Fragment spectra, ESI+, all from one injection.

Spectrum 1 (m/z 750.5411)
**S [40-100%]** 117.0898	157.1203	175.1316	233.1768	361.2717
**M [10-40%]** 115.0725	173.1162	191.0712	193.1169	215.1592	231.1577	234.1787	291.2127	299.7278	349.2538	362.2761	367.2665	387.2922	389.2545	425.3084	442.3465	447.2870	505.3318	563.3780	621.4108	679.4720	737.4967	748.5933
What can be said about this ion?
Best ion formula, uncertain: C43H77NO7P+. RT 9.5 min.

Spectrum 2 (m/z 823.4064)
**S [40-100%]** 423.1958
**M [10-40%]** 365.1353 [C20H22NaO5+]	424.2035	471.1482
**W [0-10%]** 111.0827	117.0858	133.0851 [C6H13O3+]	165.0927	184.0713	215.0167	247.2074	260.1584	305.2472 [C20H33O2+]	313.1374	341.1859	343.1771	397.2310	425.1985	472.1485	477.2295	480.1780	484.2253	510.2597	632.3578	646.4316	685.3431	751.5183	821.4984
Identity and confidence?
Best ion formula, uncertain: C40H64NaO16+. RT 7.4 min.

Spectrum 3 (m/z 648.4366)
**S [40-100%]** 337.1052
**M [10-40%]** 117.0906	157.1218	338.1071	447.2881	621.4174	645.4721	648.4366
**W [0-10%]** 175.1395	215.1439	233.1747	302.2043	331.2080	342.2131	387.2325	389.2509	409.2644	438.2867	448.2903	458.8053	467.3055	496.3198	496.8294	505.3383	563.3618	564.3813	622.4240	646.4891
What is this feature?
Low-mass fragments fit 157.1218 C9H17O2+, 117.0906 C6H13O2+. RT 11.6 min.

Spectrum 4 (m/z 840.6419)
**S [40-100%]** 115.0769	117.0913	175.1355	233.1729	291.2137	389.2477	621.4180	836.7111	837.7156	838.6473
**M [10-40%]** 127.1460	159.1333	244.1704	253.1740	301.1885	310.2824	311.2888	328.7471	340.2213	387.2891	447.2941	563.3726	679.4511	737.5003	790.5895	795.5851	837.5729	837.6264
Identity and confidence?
Losses from the precursor: C2H7N to 795.5851. Low-mass fragments fit 117.0913 C6H13O2+. RT 10.5 min.

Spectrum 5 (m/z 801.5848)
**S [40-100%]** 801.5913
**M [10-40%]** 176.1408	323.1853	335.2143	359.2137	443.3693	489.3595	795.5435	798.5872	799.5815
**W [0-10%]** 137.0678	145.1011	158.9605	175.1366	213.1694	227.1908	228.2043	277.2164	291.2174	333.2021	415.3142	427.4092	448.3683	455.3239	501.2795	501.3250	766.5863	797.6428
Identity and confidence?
Low-mass fragments fit 145.1011 C11H13+. RT 11.4 min.

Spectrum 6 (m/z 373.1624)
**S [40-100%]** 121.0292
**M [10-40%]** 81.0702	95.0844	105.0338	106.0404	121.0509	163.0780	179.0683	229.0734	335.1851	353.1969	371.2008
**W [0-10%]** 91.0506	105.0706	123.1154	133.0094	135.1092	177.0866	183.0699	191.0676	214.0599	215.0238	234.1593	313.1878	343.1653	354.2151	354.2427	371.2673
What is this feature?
Best ion formula, uncertain: C19H26NaO6+. A better scan would help confirm this. RT 6.2 min.

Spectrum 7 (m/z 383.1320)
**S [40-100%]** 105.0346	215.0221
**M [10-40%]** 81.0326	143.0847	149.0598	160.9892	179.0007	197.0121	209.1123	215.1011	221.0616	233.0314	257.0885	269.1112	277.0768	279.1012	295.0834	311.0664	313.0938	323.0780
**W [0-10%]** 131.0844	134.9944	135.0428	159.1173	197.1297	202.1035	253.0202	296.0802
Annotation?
Low-mass fragments fit 143.0847 C11H11+, 131.0844 C10H11+. RT 4.9 min.

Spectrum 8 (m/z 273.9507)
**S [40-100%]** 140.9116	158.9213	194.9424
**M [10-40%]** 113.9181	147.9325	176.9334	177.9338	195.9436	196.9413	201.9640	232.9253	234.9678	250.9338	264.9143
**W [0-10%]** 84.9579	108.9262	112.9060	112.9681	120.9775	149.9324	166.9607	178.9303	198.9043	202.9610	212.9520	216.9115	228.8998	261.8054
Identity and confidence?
Likely inorganic or metal-containing ion. RT 13.4 min.

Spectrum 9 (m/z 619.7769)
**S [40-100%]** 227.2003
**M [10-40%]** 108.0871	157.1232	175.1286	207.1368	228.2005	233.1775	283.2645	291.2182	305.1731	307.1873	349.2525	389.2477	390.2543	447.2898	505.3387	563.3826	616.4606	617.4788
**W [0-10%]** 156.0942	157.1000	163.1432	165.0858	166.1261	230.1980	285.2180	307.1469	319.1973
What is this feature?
Low-mass fragments fit 163.1432 C7H19N2O2+, 157.1000 C12H13+. RT 11.3 min.

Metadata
Sample origin: Homo sapiens
MS platform: maXis
Study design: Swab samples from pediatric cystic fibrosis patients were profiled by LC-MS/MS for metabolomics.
Clinical group: pediatric cystic fibrosis
Method: maXis LC-MS/MS
Dataset: Pediatric CF samples
